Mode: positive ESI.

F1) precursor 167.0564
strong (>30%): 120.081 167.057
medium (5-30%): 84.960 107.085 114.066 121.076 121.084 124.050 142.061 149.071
Ion C6H7N4O2+, likely [M+H]+ of C6H6N4O2; structure open. Some main peaks are unassigned, so the spectrum may be mixed. Retention time: 78 s.

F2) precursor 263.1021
strong (>30%): 70.029 [C3H4NO+] 86.060 [C4H8NO+] 188.071 [C11H10NO2+ (loss of C2H5NO2)] 189.102 [C11H13N2O+ (loss of C2H2O3)] 217.097 [C12H13N2O2+ (loss of CH2O2)]
medium (5-30%): 70.065 [C4H8N+] 120.080 [C8H10N+] 132.081 [C9H10N+] 146.060 [C9H8NO+] 172.076 [C11H10NO+ (loss of C2H5NO3)]
Ion C13H15N2O4+, likely [M+H]+ of C13H14N2O4; structure open. This scan alone may not settle the call. Retention time: 78 s.
Chance of each structure for C13H14N2O4 [M+H]+: O=C(O)CC1NC(=O)C(Cc2ccccc2)NC1=O 0.17; 2-(3-amino-2,5-dioxopyrrolidin-1-yl)-3-phenylpropanoic acid, NC1CC(=O)N(C(Cc2ccccc2)C(=O)O)C1=O 0.03; 6-amino-3-benzyl-1,4-oxazocane-2,5,8-trione, NC1CC(=O)OC(=O)C(Cc2ccccc2)NC1=O 0.03; 5-benzyl-1-methyl-3,6-dioxopiperazine-2-carboxylic acid, CN1C(=O)C(Cc2ccccc2)NC(=O)C1C(=O)O 0.03; not listed 0.74

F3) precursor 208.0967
strong (>30%): 70.065 [C4H8N+] 86.060 [C4H8NO+] 96.044 [C5H6NO+] 114.055 [C5H8NO2+ (loss of C6H6O)] 121.028 [C7H5O2+ (loss of C4H9NO)] 168.946
medium (5-30%): 98.060 [C5H8NO+] 120.044 [C7H6NO+ (loss of C4H8O2)] 122.060 [C7H8NO+ (loss of C4H6O2)] 150.936
Tentative composition C11H14NO3+. Retention time: 78 s.

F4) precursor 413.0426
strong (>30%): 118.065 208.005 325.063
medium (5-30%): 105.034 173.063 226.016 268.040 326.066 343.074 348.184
Probably not a sample metabolite as such: iron adduct ion, FeC18H17N2O6+. Retention time: 79 s.

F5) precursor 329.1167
strong (>30%): 85.028 [C4H5O2+] 110.060 [C6H8NO+] 130.050 [C5H8NO3+] 207.048 [C11H11O2S+] 329.117 [C14H21N2O5S+ precursor]
medium (5-30%): 105.034 [C7H5O+] 106.050 [C3H8NO3+] 121.101 [C9H13+] 152.071 [C8H10NO2+] 167.107 [C10H15O2+]
Ion C14H21N2O5S+, likely [M+H]+ of C14H20N2O5S; structure open. Retention time: 79 s.

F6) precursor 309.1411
strong (>30%): 134.060 [C8H8NO+] 309.141 [C13H22N2NaO5+ precursor]
medium (5-30%): 105.034 [C7H5O+] 152.032 [C5H7NNaO3+] 238.076 251.092 292.114 [C13H19NNaO5+ (loss of NH3)]
weak (<5%): 133.053 151.048 [C5H8N2NaO2+] 264.121 [C12H19NNaO4+ (loss of CH3NO)]
Ion C13H22N2NaO5+, likely [M+Na]+ of C13H22N2O5; structure open. Likely class: Carboxylic acids and derivatives. Retention time: 79 s.

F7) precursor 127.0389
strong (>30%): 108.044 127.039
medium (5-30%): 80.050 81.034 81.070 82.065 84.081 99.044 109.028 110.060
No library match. No formula scored well. Losses from the precursor: H2O to 109.028, CO to 99.044, CH2O2 to 81.034. Fragments with one fitting formula: 109.028 C6H5O2+, 99.044 C5H7O2+, 81.034 C5H5O+. Retention time: 79 s.

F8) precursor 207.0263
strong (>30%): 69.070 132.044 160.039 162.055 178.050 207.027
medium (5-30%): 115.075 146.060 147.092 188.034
Tentative composition C8H8NaO5+. This ion alone may not settle the call. Some main peaks are unassigned, so the spectrum may be mixed. Retention time: 80 s.

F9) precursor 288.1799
strong (>30%): 85.065 [C5H9O+] 288.180 [C14H26NO5+ precursor]
medium (5-30%): 60.081 [C3H10N+] 85.028 [C4H5O2+] 127.075 [C7H11O2+] 145.086 [C7H13O3+] 229.107 [C11H17O5+ (loss of C3H9N)]
weak (<5%): 86.068 105.033 144.102
Ion C14H26NO5+, likely [M+H]+ of C14H25NO5; structure open. Retention time: 80 s.
Chance of each structure for C14H25NO5 [M+H]+: C[N+](C)(C)CC(CC(=O)[O-])OC(=O)CC1CCCCO1 (in silico) 0.09; not listed 0.91

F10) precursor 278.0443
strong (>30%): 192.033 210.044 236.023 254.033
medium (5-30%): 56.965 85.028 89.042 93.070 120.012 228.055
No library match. No formula scored well. Fragments with one fitting formula: 93.070 C7H9+, 85.028 C4H5O2+. Retention time: 80 s.

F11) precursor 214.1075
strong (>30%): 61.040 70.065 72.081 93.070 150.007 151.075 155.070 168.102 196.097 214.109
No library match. No formula scored well. Losses from the precursor: H2O to 196.097, CH2O2 to 168.102. Fragments with one fitting formula: 168.102 C9H14NO2+, 155.070 C8H11O3+, 93.070 C7H9+, 72.081 C4H10N+, 70.065 C4H8N+. Possible markers: 70.065 (proline immonium). Retention time: 80 s.

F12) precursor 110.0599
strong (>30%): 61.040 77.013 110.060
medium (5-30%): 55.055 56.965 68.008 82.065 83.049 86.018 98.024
Tentative composition C6H8NO+. Some main peaks are unassigned, so the spectrum may be mixed. Retention time: 81 s.

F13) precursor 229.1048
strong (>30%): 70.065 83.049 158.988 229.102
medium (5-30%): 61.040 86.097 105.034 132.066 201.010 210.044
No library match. No formula scored well. Fragments with one fitting formula: 86.097 C5H12N+, 70.065 C4H8N+. Possible markers: 70.065 (proline immonium). Retention time: 81 s.

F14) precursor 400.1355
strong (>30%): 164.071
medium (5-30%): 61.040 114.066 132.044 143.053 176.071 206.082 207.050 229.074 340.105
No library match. Candidate ion formulas, none certain: C17H26N3O4S2+ (90% of fragment height). Fragments with one fitting formula: 114.066 C4H8N3O+. Retention time: 81 s.

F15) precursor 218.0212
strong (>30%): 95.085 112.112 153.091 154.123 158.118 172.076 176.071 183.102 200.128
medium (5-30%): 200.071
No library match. No formula scored well. Retention time: 81 s.

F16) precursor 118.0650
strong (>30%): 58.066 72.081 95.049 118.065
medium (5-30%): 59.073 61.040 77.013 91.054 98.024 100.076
Tentative composition C8H8N+. Retention time: 82 s.

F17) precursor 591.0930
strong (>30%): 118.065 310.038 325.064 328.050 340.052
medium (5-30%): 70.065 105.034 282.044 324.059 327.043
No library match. No formula scored well. Fragments with one fitting formula: 118.065 C8H8N+, 70.065 C4H8N+. Retention time: 82 s.

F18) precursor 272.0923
strong (>30%): 272.092 [C10H19NNaO4S+ precursor]
medium (5-30%): 61.040 152.032 [C5H7NNaO3+] 186.020 [C5H9NNaO3S+ (loss of C5H10O)] 211.108 212.110
weak (<5%): 130.049 [C5H8NO3+] 151.076 [C9H11O2+] 182.095 230.083
Ion C10H19NNaO4S+, likely [M+Na]+ of C10H19NO4S; structure open. Likely class: Carboxylic acids and derivatives. Retention time: 83 s.
Chance of each structure for C10H19NO4S [M+Na]+: N-acetylfelinine*, CC(=O)NC(CSC(C)(C)CCO)C(=O)O 0.38; not listed 0.62

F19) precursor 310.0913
strong (>30%): 134.060 [C8H8NO+]
medium (5-30%): 86.097 105.034 [C7H5O+] 224.024 238.077 251.091 [C13H15O5+ (loss of CHNO2)] 282.067
weak (<5%): 106.065 132.102 178.019
Ion C14H16NO7+, likely [M+H]+ of C14H15NO7; structure open. Retention time: 84 s.

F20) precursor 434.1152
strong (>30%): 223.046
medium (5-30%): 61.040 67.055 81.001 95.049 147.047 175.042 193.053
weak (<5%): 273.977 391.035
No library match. No formula scored well. Fragments with one fitting formula: 95.049 C6H7O+, 67.055 C5H7+. Retention time: 84 s.

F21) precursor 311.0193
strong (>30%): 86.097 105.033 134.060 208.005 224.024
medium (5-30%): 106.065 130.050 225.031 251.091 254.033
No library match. No formula scored well. Fragments with one fitting formula: 130.050 C5H8NO3+, 106.065 C7H8N+, 86.097 C5H12N+. Possible markers: 86.097 (leucine or isoleucine immonium). Retention time: 85 s.

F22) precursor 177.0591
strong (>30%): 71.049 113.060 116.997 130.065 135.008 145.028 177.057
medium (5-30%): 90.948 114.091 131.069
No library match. No formula scored well. Fragments with one fitting formula: 130.065 C9H8N+, 113.060 C6H9O2+, 71.049 C4H7O+. Possible markers: 130.065 (indole methylene). Retention time: 85 s.

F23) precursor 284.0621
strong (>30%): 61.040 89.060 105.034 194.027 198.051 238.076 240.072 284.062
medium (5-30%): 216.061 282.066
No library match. No formula scored well. Losses from the precursor: CO2 to 240.072. Retention time: 86 s.

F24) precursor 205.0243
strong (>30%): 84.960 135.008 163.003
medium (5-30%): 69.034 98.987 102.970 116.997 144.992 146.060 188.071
Probably not a sample metabolite as such: calcium adduct ion, CaC3H9N4O4+. Retention time: 87 s.

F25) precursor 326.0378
strong (>30%): 85.028 [C4H5O2+] 308.027 [C11H10N5O2S2+ (loss of H2O)] 326.038 [C11H12N5O3S2+ precursor]
medium (5-30%): 121.065 [C8H9O+] 130.050 [C5H8NO3+] 137.060 [C8H9O2+] 150.055 [C8H8NO2+] 233.037 [C9H7N5OS+•] 260.024 [C10H6N5O2S+ (loss of CH6OS)] 261.032 [C10H7N5O2S+•]
Likely Urothion, CSc1c(C(O)CO)sc2nc3nc(N)[nH]c(=O)c3nc12 (C11H11N5O3S2, [M+H]+). Retention time: 88 s.
Chance of each structure for C11H11N5O3S2 [M+H]+: Urothion, CSc1c(C(O)CO)sc2nc3nc(N)[nH]c(=O)c3nc12 0.74; not listed 0.26

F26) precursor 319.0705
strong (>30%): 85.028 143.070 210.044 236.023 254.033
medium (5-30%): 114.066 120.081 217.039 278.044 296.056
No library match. No formula scored well. Fragments with one fitting formula: 143.070 C7H11O3+, 120.081 C8H10N+, 85.028 C4H5O2+. Possible markers: 120.081 (phenylalanine immonium). Retention time: 88 s.

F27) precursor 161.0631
strong (>30%): 61.011 [C2H5S+] 71.049 [C4H7O+ (loss of C3H6OS)] 105.034 113.060 [C6H9O2+ (loss of CH4S)] 132.969
medium (5-30%): 67.055 [C5H7+ (loss of C2H6O2S)] 95.049 [C6H7O+ (loss of CH6OS)] 100.076 115.058 [C6H11S+ (loss of CH2O2)] 150.980
Ion C7H13O2S+, likely [M+H]+ of C7H12O2S; structure open. Retention time: 88 s.

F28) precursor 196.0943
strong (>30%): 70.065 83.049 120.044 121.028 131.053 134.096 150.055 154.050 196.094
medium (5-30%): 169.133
The ion is C8H15NNaO3+. This ion alone may not settle the call. Retention time: 88 s.

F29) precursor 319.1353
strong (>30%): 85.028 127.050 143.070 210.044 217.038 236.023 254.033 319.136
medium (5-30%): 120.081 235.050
Probably not a sample metabolite as such: calcium adduct ion, CaC12H27N2O3S+. Retention time: 89 s.

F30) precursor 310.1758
strong (>30%): 130.050 [C5H8NO3+]
medium (5-30%): 84.044 [C4H6NO+] 86.097 [C5H12N+] 91.054 [C7H7+] 129.066 [C5H9N2O2+] 136.076 [C8H10NO+] 147.076 [C5H11N2O3+] 248.092 265.118 [C13H17N2O4+ (loss of C2H7N)]
weak (<5%): 247.108
Tentative composition C15H24N3O4+. Likely class: Carboxylic acids and derivatives. Retention time: 89 s.

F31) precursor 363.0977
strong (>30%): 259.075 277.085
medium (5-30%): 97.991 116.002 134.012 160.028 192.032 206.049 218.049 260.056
Probably not a sample metabolite as such: calcium adduct ion, CaC14H19N4O5+. Retention time: 89 s.

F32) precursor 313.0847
strong (>30%): 85.029 [C4H5O2+] 86.097 [C5H12N+] 94.065 [C6H8N+] 103.039 [C4H7O3+] 130.050 [C5H8NO3+] 146.060 [C9H8NO+] 174.054 [C10H8NO2+] 192.065 [C10H10NO3+] 202.017 [C7H8NO4S+] 208.043 [C10H10NO2S+]
Ion C13H17N2O5S+, likely [M+H]+ of C13H16N2O5S; structure open. Retention time: 90 s.
Chance of each structure for C13H16N2O5S [M+H]+: Acetaminophen mercapturate, CC(=O)Nc1ccc(O)c(SCC(NC(C)=O)C(=O)O)c1 0.38; not listed 0.62

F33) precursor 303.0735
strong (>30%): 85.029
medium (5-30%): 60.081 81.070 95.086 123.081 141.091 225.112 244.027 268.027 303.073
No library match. No formula scored well. Fragments with one fitting formula: 141.091 C8H13O2+, 123.081 C8H11O+, 95.086 C7H11+, 85.029 C4H5O2+, 81.070 C6H9+, 60.081 C3H10N+. Possible markers: 85.029 (the acylcarnitine marker). Retention time: 91 s.

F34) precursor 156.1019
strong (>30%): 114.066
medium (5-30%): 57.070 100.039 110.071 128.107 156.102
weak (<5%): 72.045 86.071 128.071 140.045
The ion is C8H14NO2+. Retention time: 91 s.

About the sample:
Organism: Homo sapiens
Mass spectrometer: Q Exactive
Sample: method: C18 RP-UHPLC, positive mode, Q Exactive; clinical group: no diabetes, overweight; material: urine
Title: IIN - Seed Urine Data
Accession: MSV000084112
